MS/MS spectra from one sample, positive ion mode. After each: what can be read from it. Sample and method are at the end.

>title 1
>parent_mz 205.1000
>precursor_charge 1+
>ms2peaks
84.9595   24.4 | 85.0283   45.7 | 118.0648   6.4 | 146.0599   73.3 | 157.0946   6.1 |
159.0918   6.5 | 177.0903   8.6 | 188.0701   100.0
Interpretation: Fragments with one fitting formula: 85.0283 C4H5O2+. No confident formula. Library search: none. Retention time: 49 s.

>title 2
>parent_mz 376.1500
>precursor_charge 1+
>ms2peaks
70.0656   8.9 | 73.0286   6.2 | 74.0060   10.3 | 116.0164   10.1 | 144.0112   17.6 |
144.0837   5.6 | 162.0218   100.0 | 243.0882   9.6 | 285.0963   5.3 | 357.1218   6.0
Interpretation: Fragments with one fitting formula: 73.0286 C3H5O2+, 70.0656 C4H8N+. No confident formula. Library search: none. Retention time: 154 s.

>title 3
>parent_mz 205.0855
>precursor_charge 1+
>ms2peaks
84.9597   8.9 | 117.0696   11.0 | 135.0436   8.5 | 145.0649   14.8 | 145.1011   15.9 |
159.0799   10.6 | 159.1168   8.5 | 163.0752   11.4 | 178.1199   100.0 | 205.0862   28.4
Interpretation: Ion formula probably C12H13O3+. Retention time: 200 s.

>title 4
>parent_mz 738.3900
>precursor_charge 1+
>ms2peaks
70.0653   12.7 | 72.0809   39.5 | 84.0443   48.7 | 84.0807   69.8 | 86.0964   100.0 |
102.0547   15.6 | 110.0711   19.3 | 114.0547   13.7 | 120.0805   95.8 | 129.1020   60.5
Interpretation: Fragments with one fitting formula: 129.1020 C6H13N2O+, 120.0805 C8H10N+, 114.0547 C5H8NO2+, 110.0711 C5H8N3+, 102.0547 C4H8NO2+, 86.0964 C5H12N+, 84.0807 C5H10N+, 84.0443 C4H6NO+, 72.0809 C4H10N+, 70.0653 C4H8N+. Commonly read as 120.0805 (phenylalanine immonium), 110.0711 (histidine immonium), 84.0807 (lysine or pipecolate immonium), though other structures fit. No confident formula. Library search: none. Retention time: 248 s.

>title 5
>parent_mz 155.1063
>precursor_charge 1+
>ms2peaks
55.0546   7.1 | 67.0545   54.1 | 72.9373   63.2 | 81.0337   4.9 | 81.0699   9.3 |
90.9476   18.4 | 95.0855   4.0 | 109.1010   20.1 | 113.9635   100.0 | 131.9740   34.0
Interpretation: Likely formula C9H14O2 ([M+H]+, ion C9H15O2+). Some main peaks are unassigned, so the spectrum may be mixed. Retention time: 265 s.

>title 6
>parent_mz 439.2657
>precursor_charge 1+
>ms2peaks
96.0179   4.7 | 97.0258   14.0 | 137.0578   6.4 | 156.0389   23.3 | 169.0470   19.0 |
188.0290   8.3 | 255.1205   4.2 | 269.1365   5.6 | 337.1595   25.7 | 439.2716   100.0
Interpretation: No confident formula. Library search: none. Retention time: 268 s.

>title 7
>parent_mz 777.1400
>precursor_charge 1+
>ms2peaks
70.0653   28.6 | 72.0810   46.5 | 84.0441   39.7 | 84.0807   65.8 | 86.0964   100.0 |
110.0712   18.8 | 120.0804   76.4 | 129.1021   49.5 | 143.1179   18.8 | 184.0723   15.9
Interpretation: Fragments with one fitting formula: 143.1179 C7H15N2O+, 129.1021 C6H13N2O+, 120.0804 C8H10N+, 110.0712 C5H8N3+, 86.0964 C5H12N+, 84.0807 C5H10N+, 84.0441 C4H6NO+, 72.0810 C4H10N+, 70.0653 C4H8N+. Commonly read as 120.0804 (phenylalanine immonium), 110.0712 (histidine immonium), 84.0807 (lysine or pipecolate immonium), though other structures fit. No confident formula. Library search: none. Retention time: 283 s.

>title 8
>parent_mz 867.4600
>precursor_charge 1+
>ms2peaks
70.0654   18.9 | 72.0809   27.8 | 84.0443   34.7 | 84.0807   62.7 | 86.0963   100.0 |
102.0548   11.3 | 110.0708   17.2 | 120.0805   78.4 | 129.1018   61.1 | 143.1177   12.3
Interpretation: Fragments with one fitting formula: 143.1177 C7H15N2O+, 129.1018 C6H13N2O+, 120.0805 C8H10N+, 110.0708 C5H8N3+, 102.0548 C4H8NO2+, 86.0963 C5H12N+, 84.0807 C5H10N+, 84.0443 C4H6NO+, 72.0809 C4H10N+, 70.0654 C4H8N+. Commonly read as 120.0805 (phenylalanine immonium), 110.0708 (histidine immonium), 84.0807 (lysine or pipecolate immonium), though other structures fit. No confident formula. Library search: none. Retention time: 292 s.

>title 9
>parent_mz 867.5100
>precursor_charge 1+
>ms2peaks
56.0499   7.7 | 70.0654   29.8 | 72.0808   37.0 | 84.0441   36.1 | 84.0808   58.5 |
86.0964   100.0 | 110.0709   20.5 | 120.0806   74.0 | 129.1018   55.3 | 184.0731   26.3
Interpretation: Fragments with one fitting formula: 129.1018 C6H13N2O+, 120.0806 C8H10N+, 110.0709 C5H8N3+, 86.0964 C5H12N+, 84.0808 C5H10N+, 84.0441 C4H6NO+, 72.0808 C4H10N+, 70.0654 C4H8N+, 56.0499 C3H6N+. Commonly read as 120.0806 (phenylalanine immonium), 110.0709 (histidine immonium), 84.0808 (lysine or pipecolate immonium), though other structures fit. No confident formula. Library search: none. Retention time: 322 s.

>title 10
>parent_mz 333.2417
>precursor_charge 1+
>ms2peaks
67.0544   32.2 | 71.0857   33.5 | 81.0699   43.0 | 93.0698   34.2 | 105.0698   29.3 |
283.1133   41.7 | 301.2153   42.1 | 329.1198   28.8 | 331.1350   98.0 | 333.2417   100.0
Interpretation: Composition C21H33O3+; not identified further. (p = 0.99). Retention time: 379 s.
Peak assignments: 67.0544: C5H7+ | 71.0857: C5H11+ | 81.0699: C6H9+ | 93.0698: C7H9+ | 105.0698: C8H9+ | 301.2153: C20H29O2+ (loss of CH4O) | 333.2417: precursor

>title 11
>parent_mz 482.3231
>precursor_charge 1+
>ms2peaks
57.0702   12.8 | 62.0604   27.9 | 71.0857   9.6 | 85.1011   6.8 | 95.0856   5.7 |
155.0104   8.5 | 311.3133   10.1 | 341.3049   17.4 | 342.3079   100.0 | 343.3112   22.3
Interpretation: Composition C23H49NO7P+; not identified further. Retention time: 410 s.

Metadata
Organism: Mus musculus
Acquired on: Q Exactive
Study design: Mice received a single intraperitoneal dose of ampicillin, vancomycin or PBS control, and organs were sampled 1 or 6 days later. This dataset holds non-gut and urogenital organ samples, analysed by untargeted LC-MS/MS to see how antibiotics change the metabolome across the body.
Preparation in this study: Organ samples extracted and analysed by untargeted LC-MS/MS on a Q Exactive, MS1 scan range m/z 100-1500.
Sex: female
Material: heart
Title: ABX 3D Mouse Plates 22-28
Tags: 3DMouse
